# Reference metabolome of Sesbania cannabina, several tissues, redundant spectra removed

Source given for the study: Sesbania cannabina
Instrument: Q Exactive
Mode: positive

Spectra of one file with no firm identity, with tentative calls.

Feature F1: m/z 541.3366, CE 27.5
strong (>30%): 127.0391 [C6H7O3+] 109.1015 [C8H13+] 109.0287 [C6H5O2+] 97.0289 [C5H5O2+] 95.0860 [C7H11+] 87.0082 [C3H3O3+] 85.0290 [C4H5O2+] 81.0705 [C6H9+] 81.0341 [C5H5O+] 69.0706 [C5H9+] 69.0343 [C4H5O+] 67.0550 [C5H7+]
medium (5-30%): 159.0285 [C6H7O5+] 145.0496 [C6H9O4+] 123.1171 [C9H15+] 119.0858 [C9H11+] 107.0858 [C8H11+] 105.0186 [C3H5O4+] 99.0444 [C5H7O2+] 93.0704 [C7H9+] 79.0549 [C6H7+] 55.0551 [C4H7+]
ID: C29H49O9+; most likely C29H48O9 as [M+H]+. No structure assigned.

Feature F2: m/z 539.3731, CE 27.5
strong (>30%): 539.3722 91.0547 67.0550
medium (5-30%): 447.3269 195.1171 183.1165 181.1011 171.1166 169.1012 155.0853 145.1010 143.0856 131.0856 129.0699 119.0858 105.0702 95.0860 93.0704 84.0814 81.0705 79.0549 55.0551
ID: Fragments with one fitting formula: 171.1166 C13H15+, 169.1012 C13H13+, 155.0853 C12H11+, 145.1010 C11H13+, 143.0856 C11H11+, 131.0856 C10H11+, 129.0699 C10H9+, 119.0858 C9H11+, 105.0702 C8H9+, 95.0860 C7H11+, 93.0704 C7H9+, 91.0547 C7H7+, 84.0814 C5H10N+. Often a marker: 91.0547 (benzyl or tropylium), 84.0814 (lysine or pipecolate immonium); isomers are possible. No confident formula. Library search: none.

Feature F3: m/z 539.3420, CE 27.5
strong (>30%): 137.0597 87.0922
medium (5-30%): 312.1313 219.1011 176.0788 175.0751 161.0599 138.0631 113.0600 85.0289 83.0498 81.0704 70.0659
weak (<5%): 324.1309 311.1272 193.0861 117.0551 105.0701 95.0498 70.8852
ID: Fragments with one fitting formula: 113.0600 C6H9O2+, 87.0922 C4H11N2+, 85.0289 C4H5O2+, 81.0704 C6H9+. No confident formula. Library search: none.

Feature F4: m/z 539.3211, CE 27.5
strong (>30%): 127.0391 [C6H7O3+] 121.1015 [C9H13+] 109.1016 [C8H13+] 109.0287 [C6H5O2+] 107.0859 [C8H11+] 105.0702 [C8H9+] 97.0288 [C5H5O2+] 95.0861 [C7H11+] 93.0704 [C7H9+] 85.0290 [C4H5O2+] 81.0705 [C6H9+] 81.0342 [C5H5O+] 69.0707 [C5H9+] 69.0342 [C4H5O+] 67.0550 [C5H7+]
medium (5-30%): 189.1274 [C13H17O+] 149.1326 [C11H17+] 147.1168 [C11H15+] 119.0857 [C9H11+] 87.0083 [C3H3O3+] 79.0549 [C6H7+] 55.0551 [C4H7+]
ID: Tentative composition C29H47O9+.

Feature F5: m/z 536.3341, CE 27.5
strong (>30%): 184.0733 [C5H15NO4P+] 86.0970 [C5H12N+]
medium (5-30%): 124.9999 [C2H6O4P+] 60.0816 [C3H10N+]
ID: C26H51NO8P+; most likely C26H50NO8P as [M+H]+. No structure assigned. Class: Glycerophospholipids.

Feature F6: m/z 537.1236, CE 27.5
strong (>30%): 289.0705 [C15H13O6+] 195.0289 [C9H7O5+] 163.0390 [C9H7O3+] 153.0182 [C7H5O4+] 85.0290 [C4H5O2+]
medium (5-30%): 397.0935 331.0807 [C17H15O7+] 313.0704 [C17H13O6+] 261.0392 [C13H9O6+] 219.0287 [C11H7O5+] 171.0289 [C7H7O5+] 159.0287 [C6H7O5+] 145.0494 [C6H9O4+] 137.0598 [C8H9O2+] 135.0439 [C8H7O2+] 127.0390 [C6H7O3+] 109.0288 [C6H5O2+] 99.0444 [C5H7O2+] 97.0289 [C5H5O2+] 87.0082 [C3H3O3+] 81.0341 [C5H5O+] 69.0343 [C4H5O+]
ID: Tentatively O=C(O)CC(=O)OCC1OC(Oc2cc(O)c3c(c2)OC(c2ccc(O)c(O)c2)CC3=O)C(O)C(O)C1O or a related isomer (C24H24O14, [M+H]+). Class: Flavonoids.
Ranked candidates for C24H24O14 [M+H]+: O=C(O)CC(=O)OCC1OC(Oc2cc(O)c3c(c2)OC(c2ccc(O)c(O)c2)CC3=O)C(O)C(O)C1O, p=38% | O=C(O)CC(=O)OCC1OC(Oc2cc(O)cc3c2C(=O)CC(c2ccc(O)c(O)c2)O3)C(O)C(O)C1O (in silico), p=6% | not listed, p=56%

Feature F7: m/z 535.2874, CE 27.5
strong (>30%): 535.2876 [C27H44NaO9+ (precursor)]
medium (5-30%): 491.2971 [C26H44NaO7+]
weak (<5%): 517.2787 [C27H42NaO8+] 313.3650 307.1505 251.1257 [C12H20NaO4+] 81.0705 [C6H9+] 67.0550 [C5H7+]
ID: Tentative composition C27H44NaO9+.

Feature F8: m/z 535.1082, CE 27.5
strong (>30%): 287.0549 [C15H11O6+]
medium (5-30%): 85.0290 [C4H5O2+] 69.0343 [C4H5O+]
weak (<5%): 159.0290 [C6H7O5+] 153.0181 [C7H5O4+] 127.0391 [C6H7O3+]
ID: Likely UNII-Y21Y84KXUM, O=C(O)CC(=O)OCC1OC(Oc2c(-c3ccc(O)cc3)oc3cc(O)cc(O)c3c2=O)C(O)C(O)C1O or a close isomer (C24H22O14, [M+H]+). Class: Flavonoids.
Ranked candidates for C24H22O14 [M+H]+: UNII-Y21Y84KXUM, O=C(O)CC(=O)OCC1OC(Oc2c(-c3ccc(O)cc3)oc3cc(O)cc(O)c3c2=O)C(O)C(O)C1O, p=75% | not listed, p=25%

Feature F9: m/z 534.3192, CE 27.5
strong (>30%): 184.0734 [C5H15NO4P+] 125.0000 [C2H6O4P+] 104.1074 [C5H14NO+] 86.0971 [C5H12N+]
medium (5-30%): 516.3086 [C26H47NO7P+] 498.2990 [C26H45NO6P+] 71.0738 60.0816 [C3H10N+]
weak (<5%): 98.9848 [H4O4P+]
ID: Likely the lipid PC 18:2 (C26H48NO8P, [M+H]+).

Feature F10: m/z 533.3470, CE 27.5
strong (>30%): 177.0547 [C10H9O3+] 145.0284 [C9H5O2+]
medium (5-30%): 149.0600 [C9H9O2+] 117.0338 [C8H5O+] 89.0392 [C7H5+]
weak (<5%): 69.0706 [C5H9+]
ID: Tentatively CCCCCCCCC=CCCCCCCCC(=O)OC(CO)COC(=O)C=Cc1ccc(O)c(OC)c1 or a related isomer (C31H48O7, [M+H]+).
Ranked candidates for C31H48O7 [M+H]+: CCCCCCCCC=CCCCCCCCC(=O)OC(CO)COC(=O)C=Cc1ccc(O)c(OC)c1, p=13% | CCCCCCCCC=CCCCCCCCC(=O)OCC(O)COC(=O)C=Cc1ccc(O)c(OC)c1, p=12% | not listed, p=75%

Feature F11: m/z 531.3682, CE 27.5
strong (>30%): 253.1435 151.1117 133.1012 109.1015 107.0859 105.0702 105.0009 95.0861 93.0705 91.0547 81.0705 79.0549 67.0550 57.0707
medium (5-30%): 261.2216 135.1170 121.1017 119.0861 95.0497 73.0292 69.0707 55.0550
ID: Fragments with one fitting formula: 151.1117 C10H15O+, 135.1170 C10H15+, 133.1012 C10H13+, 121.1017 C9H13+, 119.0861 C9H11+, 109.1015 C8H13+, 107.0859 C8H11+, 105.0702 C8H9+, 95.0861 C7H11+, 95.0497 C6H7O+, 93.0705 C7H9+, 91.0547 C7H7+. Often a marker: 91.0547 (benzyl or tropylium); isomers are possible. No confident formula. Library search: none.

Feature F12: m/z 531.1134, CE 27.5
strong (>30%): 283.0599 [C16H11O5+]
medium (5-30%): 253.0495 [C15H9O4+] 225.0545 [C14H9O3+]
ID: Tentatively O=C(O)CC(=O)OCC1OC(Oc2ccc3c(=O)c(-c4ccc5c(c4)OCO5)coc3c2)C(O)C(O)C1O or a related isomer (C25H22O13, [M+H]+). Class: Isoflavonoids.
Ranked candidates for C25H22O13 [M+H]+: O=C(O)CC(=O)OCC1OC(Oc2ccc3c(=O)c(-c4ccc5c(c4)OCO5)coc3c2)C(O)C(O)C1O, p=70% | not listed, p=30%

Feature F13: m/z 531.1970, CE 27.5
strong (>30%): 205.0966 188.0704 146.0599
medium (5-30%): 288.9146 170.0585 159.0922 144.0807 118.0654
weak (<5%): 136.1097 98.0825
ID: Fragments with one fitting formula: 159.0922 C10H11N2+, 144.0807 C10H10N+, 118.0654 C8H8N+. No confident formula. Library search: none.

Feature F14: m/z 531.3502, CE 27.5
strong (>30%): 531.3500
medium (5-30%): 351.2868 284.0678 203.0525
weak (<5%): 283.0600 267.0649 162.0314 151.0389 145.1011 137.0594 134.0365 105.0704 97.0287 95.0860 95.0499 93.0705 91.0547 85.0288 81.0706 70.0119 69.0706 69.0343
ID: Losses from the precursor: C6H12O6 to 351.2868. Fragments with one fitting formula: 145.1011 C11H13+, 105.0704 C8H9+, 97.0287 C5H5O2+, 95.0860 C7H11+, 93.0705 C7H9+, 91.0547 C7H7+, 85.0288 C4H5O2+. Formula candidates: C26H52NaO9+ (81% of fragment height). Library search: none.

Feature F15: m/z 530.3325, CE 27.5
strong (>30%): 269.1747 [C15H25O4+] 229.1434 [C12H21O4+] 109.1015 [C8H13+] 107.0859 [C8H11+] 93.0705 [C7H9+] 91.0548 [C7H7+] 81.0706 [C6H9+] 79.0549 [C6H7+] 67.0550 [C5H7+] 55.0551 [C4H7+]
medium (5-30%): 195.1378 [C12H19O2+] 173.1180 [C9H17O3+] 149.1327 [C11H17+] 135.1169 [C10H15+] 133.1012 [C10H13+] 125.0964 [C8H13O+] 121.1013 [C9H13+] 105.0703 [C8H9+] 95.0862 [C7H11+] 83.0862 [C6H11+] 69.0706 [C5H9+] 57.0344 [C3H5O+]
ID: C27H48NO9+; most likely C27H44O9 as [M+NH4]+. No structure assigned.

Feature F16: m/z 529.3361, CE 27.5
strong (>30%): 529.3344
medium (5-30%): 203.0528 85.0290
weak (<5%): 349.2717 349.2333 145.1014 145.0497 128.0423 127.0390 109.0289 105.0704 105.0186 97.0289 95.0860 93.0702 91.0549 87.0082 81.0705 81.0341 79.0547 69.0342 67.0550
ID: Fragments with one fitting formula: 145.1014 C11H13+, 145.0497 C6H9O4+, 127.0390 C6H7O3+, 109.0289 C6H5O2+, 105.0704 C8H9+, 105.0186 C3H5O4+, 97.0289 C5H5O2+, 95.0860 C7H11+, 93.0702 C7H9+, 87.0082 C3H3O3+, 85.0290 C4H5O2+, 81.0705 C6H9+, 81.0341 C5H5O+, 79.0547 C6H7+. No confident formula. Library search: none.

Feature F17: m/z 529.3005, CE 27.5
strong (>30%): 301.1646 [C15H25O6+] 283.1538 [C15H23O5+] 267.1589 [C15H23O4+] 265.1429 [C15H21O4+] 163.1118 [C11H15O+] 147.1165 [C11H15+] 145.1018 [C11H13+] 135.1165 [C10H15+] 119.0856 [C9H11+] 107.0858 [C8H11+] 105.0701 [C8H9+] 95.0860 [C7H11+] 93.0704 [C7H9+] 91.0548 [C7H7+] 81.0705 [C6H9+] 79.0550 [C6H7+] 69.0706 [C5H9+] 67.0549 [C5H7+]
medium (5-30%): 133.1014 [C10H13+] 121.1011 [C9H13+] 81.0339 [C5H5O+] 55.0551 [C4H7+]
ID: Tentative composition C27H45O10+.

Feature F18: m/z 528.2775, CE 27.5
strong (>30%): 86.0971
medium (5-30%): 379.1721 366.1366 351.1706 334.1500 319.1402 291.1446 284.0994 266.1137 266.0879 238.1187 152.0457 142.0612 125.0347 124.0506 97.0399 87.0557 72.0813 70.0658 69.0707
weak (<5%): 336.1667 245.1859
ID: Fragments with one fitting formula: 152.0457 C6H6N3O2+, 142.0612 C5H8N3O2+, 125.0347 C5H5N2O2+, 124.0506 C5H6N3O+, 97.0399 C4H5N2O+, 87.0557 C3H7N2O+, 72.0813 C4H10N+. No confident formula. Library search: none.

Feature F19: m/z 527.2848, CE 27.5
strong (>30%): 483.1072 439.0809 347.2215 [C21H31O4+] 273.1848 [C18H25O2+] 157.1012 [C12H13+] 145.1011 [C11H13+] 131.0856 [C10H11+] 119.0857 [C9H11+] 117.0701 [C9H9+] 105.0702 [C8H9+] 97.0288 [C5H5O2+] 93.0704 [C7H9+] 91.0547 [C7H7+] 85.0290 [C4H5O2+] 81.0705 [C6H9+] 79.0549 [C6H7+] 67.0550 [C5H7+] 61.0293 [C2H5O2+]
medium (5-30%): 396.0623 365.2326 [C21H33O5+] 171.1165 [C13H15+] 129.0699 [C10H9+]
ID: Tentative composition C27H43O10+.

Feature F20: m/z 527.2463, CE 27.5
strong (>30%): 527.2462 [C24H40NaO11+ (precursor)] 509.2361 [C24H38NaO10+]
medium (5-30%): 483.2566 [C23H40NaO9+] 465.2453 [C23H38NaO8+] 441.2450 [C21H38NaO8+]
weak (<5%): 423.2344 [C21H36NaO7+] 279.1935 [C15H28NaO3+] 81.0705 [C6H9+]
ID: C24H40NaO11+; most likely C24H40O11 as [M+Na]+. No structure assigned.

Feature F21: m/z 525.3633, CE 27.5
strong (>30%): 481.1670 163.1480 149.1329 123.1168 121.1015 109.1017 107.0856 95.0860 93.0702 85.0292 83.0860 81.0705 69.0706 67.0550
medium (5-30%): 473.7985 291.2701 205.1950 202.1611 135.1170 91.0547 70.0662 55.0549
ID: Fragments with one fitting formula: 163.1480 C12H19+, 149.1329 C11H17+, 135.1170 C10H15+, 123.1168 C9H15+, 121.1015 C9H13+, 109.1017 C8H13+, 107.0856 C8H11+, 95.0860 C7H11+, 93.0702 C7H9+, 91.0547 C7H7+, 83.0860 C6H11+. Often a marker: 91.0547 (benzyl or tropylium); isomers are possible. No confident formula. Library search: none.

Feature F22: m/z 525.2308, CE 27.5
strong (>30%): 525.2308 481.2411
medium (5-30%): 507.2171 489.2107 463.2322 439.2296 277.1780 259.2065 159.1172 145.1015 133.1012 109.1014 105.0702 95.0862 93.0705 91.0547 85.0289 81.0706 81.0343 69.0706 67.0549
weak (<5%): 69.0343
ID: Losses from the precursor: 2 H2O to 489.2107, CO2 to 481.2411, C3H2O3 to 439.2296. Fragments with one fitting formula: 159.1172 C12H15+, 145.1015 C11H13+, 133.1012 C10H13+, 109.1014 C8H13+, 105.0702 C8H9+, 93.0705 C7H9+, 91.0547 C7H7+, 85.0289 C4H5O2+. Often a marker: 91.0547 (benzyl or tropylium); isomers are possible. No confident formula. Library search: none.
